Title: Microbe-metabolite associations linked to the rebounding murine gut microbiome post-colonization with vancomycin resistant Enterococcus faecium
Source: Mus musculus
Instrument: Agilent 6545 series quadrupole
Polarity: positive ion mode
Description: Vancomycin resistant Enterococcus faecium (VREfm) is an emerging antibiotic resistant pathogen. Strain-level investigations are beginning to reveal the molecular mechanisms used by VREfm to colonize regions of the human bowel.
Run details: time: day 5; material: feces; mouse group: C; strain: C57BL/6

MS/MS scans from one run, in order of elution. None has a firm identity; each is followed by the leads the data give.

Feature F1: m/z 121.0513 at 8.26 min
52.0182 = 308 (C3H2N+ (C2H3N3 lost))
67.0289 = 1195 (C3H3N2+ (C2H2N2 lost))
94.0398 = 4846 (C4H4N3+ (HCN lost))
121.0508 = 10000 (precursor)
Assignment: [M+H]+ of C5H4N4, probably Purine, c1ncc2nc[nH]c2n1.
Possible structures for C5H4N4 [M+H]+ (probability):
Purine, c1ncc2nc[nH]c2n1, p=86%
none of these, p=14%

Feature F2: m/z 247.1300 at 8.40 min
82.0656 = 4224 (C5H8N+ (C5H11NO5 lost))
86.0592 = 579 (C4H8NO+ (C6H11NO4 lost))
109.0753 = 2607 (C6H9N2+ (C4H10O5 lost))
110.0604 = 10000 (C6H8NO+ (C4H11NO4 lost))
111.0440 = 454 (C6H7O2+ (C4H12N2O3 lost))
124.0746 = 690 (C7H10NO+ (C3H9NO4 lost))
125.0704 = 2258 (C6H9N2O+ (C4H10O4 lost))
127.0868 = 5674 (C6H11N2O+ (C4H8O4 lost))
128.0699 = 2798 (C6H10NO2+ (C4H9NO3 lost))
151.0863 = 5444 (C8H11N2O+ (C2H8O4 lost))
152.0709 = 3574 (C8H10NO2+ (C2H9NO3 lost))
169.0976 = 6118 (C8H13N2O2+ (C2H6O3 lost))
170.0805 = 416 (C8H12NO3+ (C2H7NO2 lost))
187.1084 = 429
211.1089 = 1600
Assignment: Tentatively 2,4-diacetamido-2,4,6-trideoxy-altrose, CC(=O)NC1C(C)OC(O)C(NC(C)=O)C1O or a related isomer (C10H18N2O5, [M+H]+).
Possible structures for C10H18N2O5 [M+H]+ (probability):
2,4-diacetamido-2,4,6-trideoxy-altrose, CC(=O)NC1C(C)OC(O)C(NC(C)=O)C1O, p=39%
CC(=O)NC1C(O)OC(C)C(O)C1NC(C)=O, p=10%
CC(=O)NC(C(O)O)C1OC(C)C1NC(C)=O, p=4%
none of these, p=47%

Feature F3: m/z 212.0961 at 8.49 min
41.0382 = 4946 (C3H5+ (C4H13NO4S lost))
44.0487 = 1482 (C2H6N+ (C5H12O4S lost))
45.0332 = 1818 (C2H5O+ (C5H13NO3S lost))
46.0646 = 890 (C2H8N+ (C5H10O4S lost))
58.0648 = 10000 (C3H8N+ dimethyliminium)
59.0487 = 626 (C3H7O+ (C4H11NO3S lost))
70.0650 = 857 (C4H8N+ (C3H10O4S lost))
72.0805 = 2274 (C4H10N+ (C3H8O4S lost))
88.0752 = 1202 (C4H10NO+ (C3H8O3S lost))
Assignment: [M]+ of C7H18NO4S, probably C[N+](C)(CCO)CCCS(=O)(=O)[O-]. Likely class: Organic sulfonic acids and derivatives.
Possible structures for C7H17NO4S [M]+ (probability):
C[N+](C)(CCO)CCCS(=O)(=O)[O-], p=81%
none of these, p=19%

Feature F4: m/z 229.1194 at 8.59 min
110.0589 = 626 (C6H8NO+ (C4H9NO3 lost))
114.0552 = 699 (C5H8NO2+ (C5H9NO2 lost))
116.0709 = 1287 (C5H10NO2+ (C5H7NO2 lost))
151.0859 = 685 (C8H11N2O+ (C2H6O3 lost))
152.0718 = 516
169.0968 = 497 (C8H13N2O2+ (C2H4O2 lost))
172.0064 = 424
184.0972 = 1107 (C9H14NO3+ (CH3NO lost))
193.0959 = 533 (C10H13N2O2+ (2 H2O lost))
211.1075 = 1119 (C10H15N2O3+ (H2O lost))
212.0919 = 10000 (C10H14NO4+ (NH3 lost))
229.1187 = 3540 (precursor)
Assignment: Ion C10H17N2O4+, likely [M+H]+ of C10H16N2O4; structure open. Likely class: Carboxylic acids and derivatives.

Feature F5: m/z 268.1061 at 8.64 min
136.0618 = 10000 (C5H6N5+ protonated adenine)
223.9769 = 813
250.9872 = 3525
268.1042 = 4214 (precursor)
Assignment: [M+H]+ of C10H13N5O4, probably Adenosine, Nc1ncnc2c1ncn2C1OC(CO)C(O)C1O. Likely class: Purine nucleosides. This scan alone may not settle the call.
Possible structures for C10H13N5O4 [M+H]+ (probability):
Adenosine, Nc1ncnc2c1ncn2C1OC(CO)C(O)C1O, p=85%
none of these, p=15%

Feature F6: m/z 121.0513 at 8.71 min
52.0176 = 278 (C3H2N+ (C2H3N3 lost))
67.0290 = 1270 (C3H3N2+ (C2H2N2 lost))
94.0397 = 5190 (C4H4N3+ (HCN lost))
121.0507 = 10000 (precursor)
Assignment: [M+H]+ of C5H4N4, probably Purine, c1ncc2nc[nH]c2n1.
Possible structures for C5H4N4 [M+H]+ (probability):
Purine, c1ncc2nc[nH]c2n1, p=86%
none of these, p=14%

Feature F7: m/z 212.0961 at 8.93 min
41.0383 = 1301 (C3H5+ (C4H13NO4S lost))
45.0333 = 455 (C2H5O+ (C5H13NO3S lost))
46.0647 = 472 (C2H8N+ (C5H10O4S lost))
58.0648 = 1021 (C3H8N+ (C4H10O4S lost))
59.0487 = 1079 (C3H7O+ (C4H11NO3S lost))
72.0805 = 2233 (C4H10N+ (C3H8O4S lost))
88.0751 = 336 (C4H10NO+ (C3H8O3S lost))
90.0912 = 4048 (C4H12NO+ (C3H6O3S lost))
109.0758 = 516
123.0110 = 3584 (C3H7O3S+ (C4H11NO lost))
124.0867 = 1570
168.0692 = 2069 (C5H14NO3S+ (C2H4O lost))
170.0919 = 207
184.0956 = 189
212.0952 = 10000 (precursor)
Assignment: Composition C7H18NO4S+; not identified further. Likely class: Organic sulfonic acids and derivatives.
Possible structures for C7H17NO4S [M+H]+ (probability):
C[N+](C)(CCO)CCCS(=O)(=O)[O-], p=30%
none of these, p=70%

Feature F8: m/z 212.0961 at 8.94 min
41.0381 = 4631 (C3H5+ (C4H13NO4S lost))
42.0336 = 651 (C2H4N+ (C5H14O4S lost))
44.0491 = 1158 (C2H6N+ (C5H12O4S lost))
45.0333 = 1755 (C2H5O+ (C5H13NO3S lost))
46.0650 = 600 (C2H8N+ (C5H10O4S lost))
56.0495 = 850 (C3H6N+ (C4H12O4S lost))
58.0649 = 10000 (C3H8N+ dimethyliminium)
59.0486 = 538 (C3H7O+ (C4H11NO3S lost))
70.0646 = 811 (C4H8N+ (C3H10O4S lost))
72.0804 = 1710 (C4H10N+ (C3H8O4S lost))
83.0598 = 702
88.0755 = 1526 (C4H10NO+ (C3H8O3S lost))
96.0682 = 461
123.0105 = 639 (C3H7O3S+ (C4H11NO lost))
124.0867 = 611
Assignment: [M]+ of C7H18NO4S, probably C[N+](C)(CCO)CCCS(=O)(=O)[O-].
Possible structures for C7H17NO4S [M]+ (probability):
C[N+](C)(CCO)CCCS(=O)(=O)[O-], p=81%
none of these, p=19%

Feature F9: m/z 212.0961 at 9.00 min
41.0382 = 4922 (C3H5+ (C4H13NO4S lost))
42.0335 = 715 (C2H4N+ (C5H14O4S lost))
44.0492 = 1354 (C2H6N+ (C5H12O4S lost))
45.0329 = 1841 (C2H5O+ (C5H13NO3S lost))
46.0651 = 1097 (C2H8N+ (C5H10O4S lost))
56.0492 = 505 (C3H6N+ (C4H12O4S lost))
58.0648 = 10000 (C3H8N+ dimethyliminium)
59.0489 = 629 (C3H7O+ (C4H11NO3S lost))
70.0649 = 988 (C4H8N+ (C3H10O4S lost))
72.0807 = 1879 (C4H10N+ (C3H8O4S lost))
83.0602 = 914
88.0756 = 1169 (C4H10NO+ (C3H8O3S lost))
123.0111 = 567 (C3H7O3S+ (C4H11NO lost))
124.0867 = 557
Assignment: [M]+ of C7H18NO4S, probably C[N+](C)(CCO)CCCS(=O)(=O)[O-]. Likely class: Organic sulfonic acids and derivatives.
Possible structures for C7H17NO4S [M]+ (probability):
C[N+](C)(CCO)CCCS(=O)(=O)[O-], p=81%
none of these, p=19%

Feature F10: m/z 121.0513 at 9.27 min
52.0175 = 273 (C3H2N+ (C2H3N3 lost))
67.0288 = 1178 (C3H3N2+ (C2H2N2 lost))
94.0397 = 4343 (C4H4N3+ (HCN lost))
121.0508 = 10000 (precursor)
Assignment: [M+H]+ of C5H4N4, probably Purine, c1ncc2nc[nH]c2n1.
Possible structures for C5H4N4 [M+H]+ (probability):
Purine, c1ncc2nc[nH]c2n1, p=86%
none of these, p=14%

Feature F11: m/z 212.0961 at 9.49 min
41.0380 = 1384 (C3H5+ (C4H13NO4S lost))
45.0330 = 543 (C2H5O+ (C5H13NO3S lost))
46.0646 = 556 (C2H8N+ (C5H10O4S lost))
58.0648 = 1136 (C3H8N+ (C4H10O4S lost))
59.0486 = 1021 (C3H7O+ (C4H11NO3S lost))
72.0805 = 2588 (C4H10N+ (C3H8O4S lost))
88.0756 = 461 (C4H10NO+ (C3H8O3S lost))
90.0912 = 3906 (C4H12NO+ (C3H6O3S lost))
96.0685 = 268
109.0758 = 640
123.0107 = 3855 (C3H7O3S+ (C4H11NO lost))
168.0691 = 1851 (C5H14NO3S+ (C2H4O lost))
184.0964 = 190
212.0950 = 10000 (precursor)
Assignment: Composition C7H18NO4S+; not identified further. Likely class: Organic sulfonic acids and derivatives.
Possible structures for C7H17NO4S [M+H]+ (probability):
C[N+](C)(CCO)CCCS(=O)(=O)[O-], p=30%
none of these, p=70%

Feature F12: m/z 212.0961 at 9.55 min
41.0381 = 1158 (C3H5+ (C4H13NO4S lost))
45.0333 = 429 (C2H5O+ (C5H13NO3S lost))
46.0647 = 590 (C2H8N+ (C5H10O4S lost))
58.0650 = 990 (C3H8N+ (C4H10O4S lost))
59.0487 = 1007 (C3H7O+ (C4H11NO3S lost))
72.0805 = 2081 (C4H10N+ (C3H8O4S lost))
86.0958 = 182 (C5H12N+ (C2H6O4S lost))
88.0755 = 281 (C4H10NO+ (C3H8O3S lost))
90.0912 = 3755 (C4H12NO+ (C3H6O3S lost))
96.0680 = 207
109.0760 = 651
123.0107 = 3921 (C3H7O3S+ (C4H11NO lost))
168.0688 = 1703 (C5H14NO3S+ (C2H4O lost))
184.0973 = 239
212.0951 = 10000 (precursor)
Assignment: Composition C7H18NO4S+; not identified further. Likely class: Organic sulfonic acids and derivatives.
Possible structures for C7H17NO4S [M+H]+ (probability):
C[N+](C)(CCO)CCCS(=O)(=O)[O-], p=30%
none of these, p=70%

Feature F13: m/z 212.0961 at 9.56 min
41.0382 = 5225 (C3H5+ (C4H13NO4S lost))
44.0493 = 1704 (C2H6N+ (C5H12O4S lost))
45.0332 = 1943 (C2H5O+ (C5H13NO3S lost))
46.0648 = 575 (C2H8N+ (C5H10O4S lost))
58.0649 = 10000 (C3H8N+ dimethyliminium)
59.0485 = 889 (C3H7O+ (C4H11NO3S lost))
70.0652 = 608 (C4H8N+ (C3H10O4S lost))
72.0802 = 2335 (C4H10N+ (C3H8O4S lost))
88.0756 = 1512 (C4H10NO+ (C3H8O3S lost))
123.0111 = 523 (C3H7O3S+ (C4H11NO lost))
Assignment: [M]+ of C7H18NO4S, probably C[N+](C)(CCO)CCCS(=O)(=O)[O-]. Likely class: Organic sulfonic acids and derivatives.
Possible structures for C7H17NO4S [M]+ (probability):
C[N+](C)(CCO)CCCS(=O)(=O)[O-], p=81%
none of these, p=19%

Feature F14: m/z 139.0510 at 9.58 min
50.0145 = 991
51.0226 = 6523 (C4H3+ (C2H4N2O2 lost))
52.0305 = 6885
76.0182 = 632
77.0255 = 3347 (C5H3N+•)
78.0338 = 10000 (C5H4N+ (CH3NO2 lost))
79.0414 = 5762 (C5H5N+•)
94.0284 = 1141 (C5H4NO+ (CH3NO lost))
106.0284 = 928
Assignment: Tentatively Nicotinamide N-oxide, NC(=O)c1ccc[n+]([O-])c1 (C6H6N2O2, [M+H]+).
Possible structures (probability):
Nicotinamide N-oxide, NC(=O)c1ccc[n+]([O-])c1 as [M+H]+, p=60%
1-aminopyridin-1-ium-4-carboxylic acid, N[n+]1ccc(C(=O)O)cc1 as [M+H]+, p=7%
1-oxidopyridin-1-ium-4-carboxamide, NC(=O)c1cc[n+]([O-])cc1 as [M+H]+, p=3%
none of these, p=30%

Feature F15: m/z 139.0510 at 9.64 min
50.0147 = 1223 (C4H2+•)
51.0226 = 4951 (C4H3+ (C2H4N2O2 lost))
52.0303 = 5923
76.0179 = 607
77.0256 = 2881 (C5H3N+•)
78.0335 = 10000 (C5H4N+ (CH3NO2 lost))
79.0415 = 6167 (C5H5N+•)
94.0283 = 1117 (C5H4NO+ (CH3NO lost))
106.0283 = 837
Assignment: Tentatively Nicotinamide N-oxide, NC(=O)c1ccc[n+]([O-])c1 (C6H6N2O2, [M+H]+). Likely class: Pyridines and derivatives.
Possible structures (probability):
Nicotinamide N-oxide, NC(=O)c1ccc[n+]([O-])c1 as [M+H]+, p=60%
1-aminopyridin-1-ium-4-carboxylic acid, N[n+]1ccc(C(=O)O)cc1 as [M+H]+, p=7%
1-oxidopyridin-1-ium-4-carboxamide, NC(=O)c1cc[n+]([O-])cc1 as [M+H]+, p=3%
none of these, p=30%

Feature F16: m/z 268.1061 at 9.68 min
136.0618 = 10000 (C5H6N5+ (C6H4N4 lost))
250.9871 = 1667
268.1043 = 4211 (precursor)
Assignment: Best ion formula, uncertain: C11H10N9+.
Possible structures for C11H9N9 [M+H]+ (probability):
Cn1ncc2c(-n3ncc4c(N)ncnc43)ncnc21, p=40%
none of these, p=60%

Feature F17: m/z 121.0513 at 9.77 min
52.0176 = 433 (C3H2N+ (C2H3N3 lost))
67.0287 = 1092 (C3H3N2+ (C2H2N2 lost))
94.0397 = 4993 (C4H4N3+ (HCN lost))
121.0508 = 10000 (precursor)
Assignment: [M+H]+ of C5H4N4, probably Purine, c1ncc2nc[nH]c2n1.
Possible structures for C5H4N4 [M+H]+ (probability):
Purine, c1ncc2nc[nH]c2n1, p=86%
none of these, p=14%

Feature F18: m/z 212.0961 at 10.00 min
41.0382 = 4590 (C3H5+ (C4H13NO4S lost))
44.0490 = 1234 (C2H6N+ (C5H12O4S lost))
45.0330 = 2185 (C2H5O+ (C5H13NO3S lost))
46.0650 = 771 (C2H8N+ (C5H10O4S lost))
58.0649 = 10000 (C3H8N+ dimethyliminium)
59.0489 = 891 (C3H7O+ (C4H11NO3S lost))
70.0653 = 1176 (C4H8N+ (C3H10O4S lost))
72.0805 = 2170 (C4H10N+ (C3H8O4S lost))
88.0754 = 1143 (C4H10NO+ (C3H8O3S lost))
123.0103 = 482 (C3H7O3S+ (C4H11NO lost))
Assignment: [M]+ of C7H18NO4S, probably C[N+](C)(CCO)CCCS(=O)(=O)[O-]. Likely class: Organic sulfonic acids and derivatives.
Possible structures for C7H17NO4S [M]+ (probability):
C[N+](C)(CCO)CCCS(=O)(=O)[O-], p=81%
none of these, p=19%

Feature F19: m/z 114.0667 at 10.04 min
44.0492 = 8179 (C2H6N+ (C2H2N2O lost))
86.0710 = 1288 (C3H8N3+ (CO lost))
114.0662 = 10000 (precursor)
Assignment: [M+H]+ of C4H7N3O, probably Creatinine, CN1CC(=O)NC1=N.
Possible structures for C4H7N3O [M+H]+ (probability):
Creatinine, CN1CC(=O)NC1=N, p=70%
none of these, p=30%

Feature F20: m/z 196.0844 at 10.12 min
56.0366 = 472
98.0585 = 1157
110.0347 = 1389 (C4H4N3O+ (C3H6N2O lost))
135.0300 = 2830 (C5H3N4O+ (C2H7NO lost))
152.0568 = 10000 (C5H6N5O+ (C2H4O lost))
Assignment: Ion C7H10N5O2+, likely [M+H]+ of C7H9N5O2; structure open.

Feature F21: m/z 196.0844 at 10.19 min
152.0567 = 2847 (C5H6N5O+ (C2H4O lost))
153.0639 = 755
165.0654 = 936
181.0593 = 10000 (C6H7N5O2+•)
Assignment: Ion C7H10N5O2+, likely [M+H]+ of C7H9N5O2; structure open.

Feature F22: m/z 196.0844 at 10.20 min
56.0362 = 585
98.0587 = 1296
110.0343 = 1785 (C4H4N3O+ (C3H6N2O lost))
126.0532 = 565
135.0304 = 3198 (C5H3N4O+ (C2H7NO lost))
146.0592 = 497
152.0565 = 10000 (C5H6N5O+ (C2H4O lost))
164.0700 = 443
Assignment: Ion C7H10N5O2+, likely [M+H]+ of C7H9N5O2; structure open.
